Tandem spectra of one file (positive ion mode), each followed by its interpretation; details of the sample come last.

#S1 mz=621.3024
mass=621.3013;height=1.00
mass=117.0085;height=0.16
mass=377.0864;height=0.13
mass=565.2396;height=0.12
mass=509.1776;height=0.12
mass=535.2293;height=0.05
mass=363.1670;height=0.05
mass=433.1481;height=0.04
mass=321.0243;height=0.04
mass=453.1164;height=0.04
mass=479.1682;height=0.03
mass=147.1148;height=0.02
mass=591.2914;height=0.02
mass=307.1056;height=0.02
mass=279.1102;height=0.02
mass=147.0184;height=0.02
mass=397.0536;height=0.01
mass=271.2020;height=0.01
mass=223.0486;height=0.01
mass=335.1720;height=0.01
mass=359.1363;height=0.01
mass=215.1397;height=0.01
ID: Mass differences fit CH2O to 591.2914, C4H8 to 565.2396. Candidate ion formulas, none certain: C31H45N2O11+ 0.11. RT 40.2 min.

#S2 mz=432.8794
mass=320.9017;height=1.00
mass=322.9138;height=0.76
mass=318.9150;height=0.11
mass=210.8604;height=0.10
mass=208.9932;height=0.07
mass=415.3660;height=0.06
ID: Likely inorganic or metal-containing ion. RT 40.3 min.

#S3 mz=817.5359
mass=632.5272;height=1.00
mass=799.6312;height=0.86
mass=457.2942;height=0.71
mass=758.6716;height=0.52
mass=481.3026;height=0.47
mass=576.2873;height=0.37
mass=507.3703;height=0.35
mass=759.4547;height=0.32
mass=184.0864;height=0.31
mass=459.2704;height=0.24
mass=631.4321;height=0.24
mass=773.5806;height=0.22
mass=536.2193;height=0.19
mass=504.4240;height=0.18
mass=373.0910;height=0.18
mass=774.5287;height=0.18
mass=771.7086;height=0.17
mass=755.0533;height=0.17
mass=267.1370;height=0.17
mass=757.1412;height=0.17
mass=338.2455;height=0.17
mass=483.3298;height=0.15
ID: Tentatively the lipid PC 34:5;O3 (C42H74NO11P, [M+NH4]+). This scan alone may not settle the call. RT 39.8 min.
Peaks: 338.2455 C16H37NO4P+; 457.2942 C21H46O8P+; 504.4240 C28H58NO6+; 632.5272 C39H70NO5+ (C3H8NO6P lost); 759.4547 C38H68N2O11P+ (C4H10 lost); 774.5287 C41H77NO10P+ (HNCO lost)

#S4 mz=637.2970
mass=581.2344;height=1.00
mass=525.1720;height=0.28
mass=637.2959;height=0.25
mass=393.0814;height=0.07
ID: Mass differences fit C4H8 to 581.2344. Candidate ion formulas, none certain: C31H45N2O12+ 0.18; C34H46NaO10+ 0.13. RT 39.0 min.

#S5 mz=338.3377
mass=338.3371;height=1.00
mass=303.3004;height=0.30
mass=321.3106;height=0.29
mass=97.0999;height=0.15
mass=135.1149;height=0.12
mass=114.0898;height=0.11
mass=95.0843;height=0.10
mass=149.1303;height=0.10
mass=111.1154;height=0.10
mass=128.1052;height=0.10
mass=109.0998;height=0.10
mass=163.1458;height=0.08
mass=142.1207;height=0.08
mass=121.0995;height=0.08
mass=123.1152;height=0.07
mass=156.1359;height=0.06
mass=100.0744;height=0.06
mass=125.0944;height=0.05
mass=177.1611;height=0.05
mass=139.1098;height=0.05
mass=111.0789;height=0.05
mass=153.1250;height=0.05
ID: Mass differences fit NH3 to 321.3106, H2O + NH3 to 303.3004. RT 40.2 min.

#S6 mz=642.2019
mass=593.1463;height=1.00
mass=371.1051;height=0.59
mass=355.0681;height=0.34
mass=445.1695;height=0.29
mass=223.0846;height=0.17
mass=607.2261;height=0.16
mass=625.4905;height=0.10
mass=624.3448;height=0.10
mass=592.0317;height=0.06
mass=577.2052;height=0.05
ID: Best ion formula, uncertain: C28H36NO16+. RT 43.1 min.
Peaks: 223.0846 C11H13NO4+•; 355.0681 C18H13NO7+•; 445.1695 C20H29O11+ (C8H7NO5 lost)

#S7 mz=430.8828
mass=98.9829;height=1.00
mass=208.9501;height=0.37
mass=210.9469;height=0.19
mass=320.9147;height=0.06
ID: Likely inorganic or metal-containing ion. RT 42.1 min.

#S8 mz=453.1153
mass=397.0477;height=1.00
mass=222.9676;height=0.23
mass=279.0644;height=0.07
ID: Best ion formula, uncertain: C22H22NaO9+. This scan alone may not settle the call. Some main peaks are unassigned, so the spectrum may be mixed. RT 37.9 min.

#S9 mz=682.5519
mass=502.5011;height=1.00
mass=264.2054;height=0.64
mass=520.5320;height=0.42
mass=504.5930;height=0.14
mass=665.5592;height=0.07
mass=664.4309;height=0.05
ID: Likely inorganic or metal-containing ion. This scan alone may not settle the call. RT 41.7 min.

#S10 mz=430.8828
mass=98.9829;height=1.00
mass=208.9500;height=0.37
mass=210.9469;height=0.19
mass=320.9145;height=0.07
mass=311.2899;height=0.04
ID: Likely inorganic or metal-containing ion. RT 40.0 min.

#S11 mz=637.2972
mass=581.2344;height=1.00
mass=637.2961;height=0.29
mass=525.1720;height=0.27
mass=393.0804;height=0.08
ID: Mass differences fit C4H8 to 581.2344. Candidate ion formulas, none certain: C34H46NaO10+ 0.14; C31H45N2O12+ 0.12. RT 41.5 min.

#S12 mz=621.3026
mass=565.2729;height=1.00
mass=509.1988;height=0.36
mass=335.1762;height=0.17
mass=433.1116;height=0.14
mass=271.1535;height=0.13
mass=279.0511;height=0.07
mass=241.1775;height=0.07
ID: Candidate ion formulas, none certain: C31H45N2O11+ 0.10. RT 43.5 min.

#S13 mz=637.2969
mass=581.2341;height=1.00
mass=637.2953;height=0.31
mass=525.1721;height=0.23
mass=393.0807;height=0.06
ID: Mass differences fit C4H8 to 581.2341. Candidate ion formulas, none certain: C31H45N2O12+ 0.18. RT 42.7 min.

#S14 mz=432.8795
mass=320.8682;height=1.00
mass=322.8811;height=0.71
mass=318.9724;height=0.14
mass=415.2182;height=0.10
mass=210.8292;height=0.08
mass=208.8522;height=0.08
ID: Likely inorganic or metal-containing ion. This scan alone may not settle the call. RT 37.1 min.

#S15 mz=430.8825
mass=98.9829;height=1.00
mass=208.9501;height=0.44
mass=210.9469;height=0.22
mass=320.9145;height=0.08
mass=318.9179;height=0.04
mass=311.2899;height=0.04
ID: Likely inorganic or metal-containing ion. RT 43.2 min.

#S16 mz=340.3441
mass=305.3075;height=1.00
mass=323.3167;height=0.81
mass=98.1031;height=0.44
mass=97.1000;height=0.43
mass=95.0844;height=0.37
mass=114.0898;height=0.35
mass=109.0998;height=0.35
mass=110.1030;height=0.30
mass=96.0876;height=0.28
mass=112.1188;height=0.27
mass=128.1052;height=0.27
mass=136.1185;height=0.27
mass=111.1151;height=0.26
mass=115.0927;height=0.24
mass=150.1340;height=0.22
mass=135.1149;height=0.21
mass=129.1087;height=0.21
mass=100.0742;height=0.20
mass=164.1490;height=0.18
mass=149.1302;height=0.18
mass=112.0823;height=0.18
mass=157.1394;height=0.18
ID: Mass differences fit NH3 to 323.3167, H2O + NH3 to 305.3075. RT 38.4 min.

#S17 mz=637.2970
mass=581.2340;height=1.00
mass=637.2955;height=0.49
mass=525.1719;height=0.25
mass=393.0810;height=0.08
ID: Mass differences fit C4H8 to 581.2340. Candidate ion formulas, none certain: C34H46NaO10+ 0.31. RT 40.2 min.

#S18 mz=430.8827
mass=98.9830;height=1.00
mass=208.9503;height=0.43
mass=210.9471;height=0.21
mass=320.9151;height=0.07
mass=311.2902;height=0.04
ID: Likely inorganic or metal-containing ion. RT 41.1 min.

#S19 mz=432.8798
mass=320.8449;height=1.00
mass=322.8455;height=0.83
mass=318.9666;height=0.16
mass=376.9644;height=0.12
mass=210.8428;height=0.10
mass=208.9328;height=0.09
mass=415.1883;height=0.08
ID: Likely inorganic or metal-containing ion. This scan alone may not settle the call. RT 39.2 min.

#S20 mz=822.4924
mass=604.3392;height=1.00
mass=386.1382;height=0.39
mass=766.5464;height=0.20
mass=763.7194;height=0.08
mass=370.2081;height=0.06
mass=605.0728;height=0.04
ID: Tentatively the lipid PC 34:5;O3 (C42H74NO11P, [M+Na]+). This ion alone may not settle the call. RT 39.9 min.
Peaks: 604.3392 C31H52NNaO7P+

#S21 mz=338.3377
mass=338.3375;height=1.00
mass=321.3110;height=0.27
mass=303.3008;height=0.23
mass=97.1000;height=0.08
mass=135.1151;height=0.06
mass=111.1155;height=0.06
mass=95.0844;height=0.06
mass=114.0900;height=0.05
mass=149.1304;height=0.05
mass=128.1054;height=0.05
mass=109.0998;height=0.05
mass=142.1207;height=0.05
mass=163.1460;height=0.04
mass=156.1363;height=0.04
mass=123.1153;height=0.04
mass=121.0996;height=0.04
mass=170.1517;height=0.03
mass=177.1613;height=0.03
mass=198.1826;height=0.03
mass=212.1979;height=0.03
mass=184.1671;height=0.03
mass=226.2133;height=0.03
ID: Mass differences fit NH3 to 321.3110, H2O + NH3 to 303.3008. RT 39.1 min.

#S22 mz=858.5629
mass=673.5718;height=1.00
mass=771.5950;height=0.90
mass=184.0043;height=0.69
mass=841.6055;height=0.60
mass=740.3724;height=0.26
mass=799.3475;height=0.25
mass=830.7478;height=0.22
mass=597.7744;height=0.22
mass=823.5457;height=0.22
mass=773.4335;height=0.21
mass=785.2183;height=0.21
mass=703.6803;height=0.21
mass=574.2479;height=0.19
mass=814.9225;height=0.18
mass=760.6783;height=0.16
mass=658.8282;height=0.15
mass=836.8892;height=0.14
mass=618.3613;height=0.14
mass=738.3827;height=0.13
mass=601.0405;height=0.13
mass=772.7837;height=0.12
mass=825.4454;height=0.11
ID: Best ion formula, uncertain: C44H81N3O11P+. This ion alone may not settle the call. RT 40.0 min.

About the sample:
Organism: Homo sapiens
MS platform: LTQ Orbitrap Velos
Study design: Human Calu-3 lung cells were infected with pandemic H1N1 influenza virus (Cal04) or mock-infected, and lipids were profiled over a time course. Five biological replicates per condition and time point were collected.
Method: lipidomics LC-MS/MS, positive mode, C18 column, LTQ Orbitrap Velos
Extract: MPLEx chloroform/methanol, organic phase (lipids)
Time: 48 h
Treatment: pandemic H1N1 influenza virus (Cal04)
Material: cultured lung cells, lipid extract
Strain: Calu-3
Data set: Human Calu-3 cell lipidome response to H1N1
